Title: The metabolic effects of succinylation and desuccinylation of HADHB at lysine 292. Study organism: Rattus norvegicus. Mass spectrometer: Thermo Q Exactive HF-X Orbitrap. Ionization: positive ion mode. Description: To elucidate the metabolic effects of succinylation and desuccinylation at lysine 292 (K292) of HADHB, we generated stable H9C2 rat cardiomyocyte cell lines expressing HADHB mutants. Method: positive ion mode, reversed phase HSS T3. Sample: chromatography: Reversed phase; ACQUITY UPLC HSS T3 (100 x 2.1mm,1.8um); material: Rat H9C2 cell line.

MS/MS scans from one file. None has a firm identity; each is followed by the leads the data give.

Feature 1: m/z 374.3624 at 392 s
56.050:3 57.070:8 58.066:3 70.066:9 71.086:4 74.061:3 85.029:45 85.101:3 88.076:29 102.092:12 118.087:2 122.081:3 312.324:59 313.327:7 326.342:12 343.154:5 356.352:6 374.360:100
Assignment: Fragments with one fitting formula: 102.092 C5H12NO+, 88.076 C4H10NO+, 85.029 C4H5O2+, 74.061 C3H8NO+, 71.086 C5H11+, 70.066 C4H8N+, 57.070 C4H9+. Often a marker: 70.066 (proline immonium); isomers are possible.

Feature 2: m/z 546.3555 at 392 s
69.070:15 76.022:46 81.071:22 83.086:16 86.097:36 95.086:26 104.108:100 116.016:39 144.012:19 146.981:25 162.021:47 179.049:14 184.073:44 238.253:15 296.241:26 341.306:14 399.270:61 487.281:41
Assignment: Tentative composition C28H53NO7P+. The call may need more than this one scan. (p = 0.63).
Assigned peaks: 341.306: C21H41O3+ | 184.073: C9H12O4+• | 179.049: C13H7O+ | 104.108: C5H14NO+ | 95.086: C7H11+ | 86.097: C5H12N+ | 83.086: C6H11+ | 81.071: C6H9+ | 69.070: C5H9+

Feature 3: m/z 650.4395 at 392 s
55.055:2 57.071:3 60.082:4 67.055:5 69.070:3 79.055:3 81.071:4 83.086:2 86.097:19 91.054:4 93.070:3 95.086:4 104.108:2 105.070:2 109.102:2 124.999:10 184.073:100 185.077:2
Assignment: Tentatively the lipid PC 25:1;O (C33H65NO9P, [M]+). (p = 0.68).
Assigned peaks: 184.073: C5H15NO4P+ | 124.999: C2H6O4P+ | 86.097: C5H12N+ | 67.055: C5H7+ | 60.082: C3H10N+

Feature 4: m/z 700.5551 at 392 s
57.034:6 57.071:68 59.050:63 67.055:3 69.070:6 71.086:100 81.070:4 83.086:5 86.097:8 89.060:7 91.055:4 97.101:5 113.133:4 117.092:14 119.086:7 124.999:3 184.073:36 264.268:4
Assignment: Fragments with one fitting formula: 119.086 C9H11+, 117.092 C6H13O2+, 97.101 C7H13+, 89.060 C4H9O2+, 86.097 C5H12N+, 71.086 C5H11+, 69.070 C5H9+, 59.050 C3H7O+, 57.071 C4H9+, 57.034 C3H5O+.

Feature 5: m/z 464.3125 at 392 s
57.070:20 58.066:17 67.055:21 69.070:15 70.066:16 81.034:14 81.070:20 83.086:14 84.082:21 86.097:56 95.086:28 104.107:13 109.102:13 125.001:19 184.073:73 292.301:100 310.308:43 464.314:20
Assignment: Probably LPE O-18:2, C23H46NO6P, as [M+H]+. (p = 0.78).
Assigned peaks: 464.314: precursor | 292.301: C20H38N+ loss of C3H9O6P | 125.001: C2H6O4P+ | 109.102: C8H13+ | 104.107: C5H14NO+ | 95.086: C7H11+ | 86.097: C5H12N+ | 84.082: C5H10N+ | 83.086: C6H11+ | 81.070: C6H9+ | 81.034: C5H5O+ | 70.066: C4H8N+ | 69.070: C5H9+ | 67.055: C5H7+ | 58.066: C3H8N+ | 57.070: C4H9+

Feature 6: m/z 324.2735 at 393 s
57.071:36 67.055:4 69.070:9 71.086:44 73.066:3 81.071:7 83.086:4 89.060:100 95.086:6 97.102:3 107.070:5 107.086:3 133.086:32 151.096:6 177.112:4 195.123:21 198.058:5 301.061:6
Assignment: [M+NH4]+ of C16H34O5; best candidate, uncertain: CCCCCCCCOCCOCCOCCOCCO. (p = 0.63).
Structure candidates for C16H34O5 [M+NH4]+, most likely first: CCCCCCCCOCCOCCOCCOCCO: 0.63 | other: 0.37
Assigned peaks: 195.123: C8H19O5+ loss of C8H19N | 177.112: C8H17O4+ loss of C8H21NO | 133.086: C6H13O3+ loss of C10H25NO2 | 107.070: C4H11O3+ | 95.086: C7H11+ | 89.060: C4H9O2+ | 81.071: C6H9+ | 71.086: C5H11+ | 69.070: C5H9+ | 57.071: C4H9+

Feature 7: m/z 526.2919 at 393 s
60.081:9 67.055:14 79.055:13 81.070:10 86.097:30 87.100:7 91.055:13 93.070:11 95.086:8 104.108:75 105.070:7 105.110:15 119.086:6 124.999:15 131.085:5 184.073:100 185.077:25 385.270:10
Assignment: Tentative composition C27H45NO7P+. This ion alone may not settle the call. (p = 0.79).
Assigned peaks: 184.073: C9H12O4+• | 119.086: C9H11+ | 105.070: C8H9+ | 104.108: C5H14NO+ | 95.086: C7H11+ | 93.070: C7H9+ | 91.055: C7H7+ | 86.097: C5H12N+ | 81.070: C6H9+ | 79.055: C6H7+ | 67.055: C5H7+ | 60.081: C3H10N+

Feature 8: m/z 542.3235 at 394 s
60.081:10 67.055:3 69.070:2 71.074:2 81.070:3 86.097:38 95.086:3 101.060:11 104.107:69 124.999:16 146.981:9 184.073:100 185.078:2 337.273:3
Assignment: Probably LPC 20:5, C28H48NO7P, as [M+H]+. (p = 0.80).
Assigned peaks: 184.073: C9H12O4+• | 104.107: C5H14NO+ | 101.060: C5H9O2+ | 86.097: C5H12N+ | 60.081: C3H10N+

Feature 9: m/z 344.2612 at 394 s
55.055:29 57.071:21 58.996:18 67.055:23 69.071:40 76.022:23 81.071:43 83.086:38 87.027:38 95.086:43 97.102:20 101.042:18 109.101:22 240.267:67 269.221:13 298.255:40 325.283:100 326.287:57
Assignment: Likely formula C19H37NO2S ([M+H]+, ion C19H38NO2S+). A better scan would help confirm this. (p = 0.89).
Structure candidates for C19H37NO2S [M+H]+, most likely first: CCCCCCCCCCCCCCCC1NC(C(=O)O)CS1 (in silico): 0.17 | other: 0.83
Assigned peaks: 109.101: C8H13+ | 101.042: C5H9S+ | 97.102: C7H13+ | 95.086: C7H11+ | 87.027: C4H7S+ | 83.086: C6H11+ | 81.071: C6H9+ | 76.022: C2H6NS+ | 69.071: C5H9+ | 67.055: C5H7+ | 58.996: C2H3S+ | 57.071: C4H9+ | 55.055: C4H7+

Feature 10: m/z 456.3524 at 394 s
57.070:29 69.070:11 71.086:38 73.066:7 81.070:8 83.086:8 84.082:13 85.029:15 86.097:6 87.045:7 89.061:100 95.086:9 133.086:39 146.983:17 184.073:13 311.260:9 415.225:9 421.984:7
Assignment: Tentative composition C22H50NO8+. The call may need more than this one scan. (p = 0.54).
Structure candidates for C22H46O8 [M+NH4]+, most likely first: CCCCCCCCOCCOCCOCCOCCOCCOCCOCCO: 0.17 | other: 0.83
Assigned peaks: 311.260: C19H35O3+ loss of C3H15NO5 | 184.073: C9H12O4+• | 133.086: C6H13O3+ | 95.086: C7H11+ | 89.061: C4H9O2+ | 87.045: C4H7O2+ | 85.029: C4H5O2+ | 83.086: C6H11+ | 81.070: C6H9+ | 73.066: C4H9O+ | 71.086: C5H11+ | 69.070: C5H9+ | 57.070: C4H9+

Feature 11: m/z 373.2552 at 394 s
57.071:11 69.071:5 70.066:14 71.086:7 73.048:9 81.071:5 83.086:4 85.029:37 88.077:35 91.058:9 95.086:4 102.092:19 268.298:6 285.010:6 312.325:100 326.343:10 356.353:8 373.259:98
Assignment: Fragments with one fitting formula: 102.092 C5H12NO+, 88.077 C4H10NO+, 85.029 C4H5O2+, 81.071 C6H9+, 71.086 C5H11+, 70.066 C4H8N+, 57.071 C4H9+.

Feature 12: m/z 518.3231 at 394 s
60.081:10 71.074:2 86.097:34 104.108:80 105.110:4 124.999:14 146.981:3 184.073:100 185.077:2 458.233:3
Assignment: Likely formula C26H48NO7P ([M+H]+, ion C26H49NO7P+). (p = 0.89).
Assigned peaks: 184.073: C5H15NO4P+ | 124.999: C2H6O4P+ | 104.108: C5H14NO+ | 86.097: C5H12N+ | 60.081: C3H10N+

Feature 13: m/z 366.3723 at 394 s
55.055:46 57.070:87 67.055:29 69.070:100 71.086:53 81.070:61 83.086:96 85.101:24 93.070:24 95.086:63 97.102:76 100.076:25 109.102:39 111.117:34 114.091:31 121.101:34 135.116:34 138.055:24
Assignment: Likely formula C24H47NO ([M+H]+, ion C24H48NO+). (p = 0.94).
Assigned peaks: 114.091: C6H12NO+ | 111.117: C8H15+ | 109.102: C8H13+ | 100.076: C5H10NO+ | 97.102: C7H13+ | 95.086: C7H11+ | 93.070: C7H9+ | 85.101: C6H13+ | 83.086: C6H11+ | 81.070: C6H9+ | 71.086: C5H11+ | 69.070: C5H9+ | 67.055: C5H7+ | 57.070: C4H9+ | 55.055: C4H7+

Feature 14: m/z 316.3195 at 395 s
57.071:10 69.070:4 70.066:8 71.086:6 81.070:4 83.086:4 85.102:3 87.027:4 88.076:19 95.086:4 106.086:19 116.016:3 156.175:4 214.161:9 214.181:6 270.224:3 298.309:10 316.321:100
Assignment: Tentative composition C19H42NO2+. A better scan would help confirm this. (p = 0.83).
Assigned peaks: 316.321: precursor | 156.175: C10H22N+ loss of C9H20O2 | 95.086: C7H11+ | 85.102: C6H13+ | 83.086: C6H11+ | 81.070: C6H9+ | 71.086: C5H11+ | 69.070: C5H9+ | 57.071: C4H9+

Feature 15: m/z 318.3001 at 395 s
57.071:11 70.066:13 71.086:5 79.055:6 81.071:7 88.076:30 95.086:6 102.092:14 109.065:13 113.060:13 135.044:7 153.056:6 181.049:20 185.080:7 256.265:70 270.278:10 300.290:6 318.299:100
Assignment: Ranked ion formulas (unconfirmed): C18H40NO3+ (81% of fragment height). Under C18H40NO3+: peaks explained: 300.290 C18H38NO2+, 256.265 C16H34NO+, 113.060 C6H9O2+, 109.065 C7H9O+, 102.092 C5H12NO+, 95.086 C7H11+, 88.076 C4H10NO+, 81.071 C6H9+, 79.055 C6H7+, 71.086 C5H11+, 70.066 C4H8N+, 57.071 C4H9+.

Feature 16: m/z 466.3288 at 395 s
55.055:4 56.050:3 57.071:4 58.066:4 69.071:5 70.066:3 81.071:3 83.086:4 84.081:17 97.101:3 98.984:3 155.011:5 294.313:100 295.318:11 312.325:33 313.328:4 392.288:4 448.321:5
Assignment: The ion is C23H49NO6P+.

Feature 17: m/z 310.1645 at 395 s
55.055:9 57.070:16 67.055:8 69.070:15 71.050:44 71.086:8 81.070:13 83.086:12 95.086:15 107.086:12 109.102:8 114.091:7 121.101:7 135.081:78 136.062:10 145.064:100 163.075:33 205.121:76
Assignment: Likely formula C16H20O5 ([M+NH4]+, ion C16H24NO5+). (p = 0.99).
Assigned peaks: 163.075: C10H11O2+ loss of C6H13NO3 | 135.081: C9H11O+ loss of C7H13NO4 | 121.101: C9H13+ loss of C7H11NO5 | 109.102: C8H13+ | 107.086: C8H11+ | 95.086: C7H11+ | 83.086: C6H11+ | 81.070: C6H9+ | 71.086: C5H11+ | 71.050: C4H7O+ | 69.070: C5H9+ | 67.055: C5H7+ | 57.070: C4H9+ | 55.055: C4H7+

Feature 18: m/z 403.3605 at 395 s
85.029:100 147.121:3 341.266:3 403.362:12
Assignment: Fragments with one fitting formula: 85.029 C4H5O2+. Ranked ion formulas (unconfirmed): C24H51O2S+ (86% of fragment height).

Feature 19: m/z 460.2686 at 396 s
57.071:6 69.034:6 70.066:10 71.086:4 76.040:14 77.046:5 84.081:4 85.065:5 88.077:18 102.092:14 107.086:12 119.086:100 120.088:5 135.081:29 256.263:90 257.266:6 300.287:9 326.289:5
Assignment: Fragments with one fitting formula: 135.081 C9H11O+, 119.086 C9H11+, 107.086 C8H11+, 102.092 C5H12NO+, 88.077 C4H10NO+, 85.065 C5H9O+, 76.040 C2H6NO2+, 70.066 C4H8N+, 69.034 C4H5O+. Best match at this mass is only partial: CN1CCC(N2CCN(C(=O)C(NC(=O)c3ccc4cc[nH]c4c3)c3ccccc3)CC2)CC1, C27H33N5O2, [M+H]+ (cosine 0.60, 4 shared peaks).

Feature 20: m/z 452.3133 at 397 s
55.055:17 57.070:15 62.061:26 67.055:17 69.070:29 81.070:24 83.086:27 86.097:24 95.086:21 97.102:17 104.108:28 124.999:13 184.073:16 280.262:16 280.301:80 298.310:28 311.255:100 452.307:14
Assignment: Tentative composition C22H47NO6P+. Likely class: Glycerophospholipids. A better scan would help confirm this. (p = 0.81).
Assigned peaks: 280.301: C19H38N+ loss of C3H9O6P | 184.073: C5H15NO4P+ | 124.999: C2H6O4P+ | 104.108: C5H14NO+ | 97.102: C7H13+ | 95.086: C7H11+ | 86.097: C5H12N+ | 83.086: C6H11+ | 81.070: C6H9+ | 69.070: C5H9+ | 67.055: C5H7+ | 62.061: C2H8NO+ | 57.070: C4H9+ | 55.055: C4H7+

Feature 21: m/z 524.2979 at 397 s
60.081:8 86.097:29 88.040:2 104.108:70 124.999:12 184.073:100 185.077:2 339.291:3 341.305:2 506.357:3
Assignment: Tentatively the lipid PC 16:1;O (C24H46NO9P, [M+H]+). A better scan would help confirm this. (p = 0.67).
Assigned peaks: 184.073: C9H12O4+• | 104.108: C5H14NO+ | 86.097: C5H12N+ | 60.081: C3H10N+

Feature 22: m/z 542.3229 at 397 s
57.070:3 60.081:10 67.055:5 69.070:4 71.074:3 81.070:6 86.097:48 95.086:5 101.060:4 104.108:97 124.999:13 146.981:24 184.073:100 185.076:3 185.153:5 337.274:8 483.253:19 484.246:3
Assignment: Probably LPC 20:5, C28H48NO7P, as [M+H]+. (p = 0.78).
Assigned peaks: 483.253: C25H40O7P+ loss of C3H9N | 337.274: C21H37O3+ | 184.073: C9H12O4+• | 104.108: C5H14NO+ | 101.060: C5H9O2+ | 95.086: C7H11+ | 86.097: C5H12N+ | 81.070: C6H9+ | 69.070: C5H9+ | 67.055: C5H7+ | 60.081: C3H10N+

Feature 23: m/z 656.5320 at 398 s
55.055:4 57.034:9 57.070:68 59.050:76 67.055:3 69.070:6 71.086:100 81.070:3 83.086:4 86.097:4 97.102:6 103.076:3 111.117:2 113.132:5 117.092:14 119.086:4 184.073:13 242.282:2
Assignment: Likely formula C34H70O10 ([M+NH4]+, ion C34H74NO10+). Likely class: Organooxygen compounds. (p = 0.81).
Assigned peaks: 184.073: C9H12O4+• | 119.086: C9H11+ | 117.092: C6H13O2+ | 113.132: C8H17+ | 97.102: C7H13+ | 71.086: C5H11+ | 69.070: C5H9+ | 59.050: C3H7O+ | 57.070: C4H9+ | 57.034: C3H5O+

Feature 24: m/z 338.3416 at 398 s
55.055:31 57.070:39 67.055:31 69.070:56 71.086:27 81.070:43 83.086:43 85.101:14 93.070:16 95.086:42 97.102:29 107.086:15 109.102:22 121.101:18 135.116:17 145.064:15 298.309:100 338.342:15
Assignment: The ion is C22H44NO+. (p = 1.00).
Assigned peaks: 338.342: precursor | 109.102: C8H13+ | 107.086: C8H11+ | 97.102: C7H13+ | 95.086: C7H11+ | 93.070: C7H9+ | 85.101: C6H13+ | 83.086: C6H11+ | 81.070: C6H9+ | 71.086: C5H11+ | 69.070: C5H9+ | 67.055: C5H7+ | 57.070: C4H9+ | 55.055: C4H7+

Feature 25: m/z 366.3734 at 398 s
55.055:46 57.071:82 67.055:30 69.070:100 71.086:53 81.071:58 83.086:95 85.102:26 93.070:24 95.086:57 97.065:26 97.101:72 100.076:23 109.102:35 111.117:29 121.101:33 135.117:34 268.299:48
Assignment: Likely formula C24H47NO ([M+H]+, ion C24H48NO+). (p = 0.94).
Assigned peaks: 135.117: C10H15+ | 121.101: C9H13+ | 111.117: C8H15+ | 109.102: C8H13+ | 100.076: C5H10NO+ | 97.101: C7H13+ | 97.065: C6H9O+ | 95.086: C7H11+ | 93.070: C7H9+ | 85.102: C6H13+ | 83.086: C6H11+ | 81.071: C6H9+ | 71.086: C5H11+ | 69.070: C5H9+ | 67.055: C5H7+ | 57.071: C4H9+ | 55.055: C4H7+
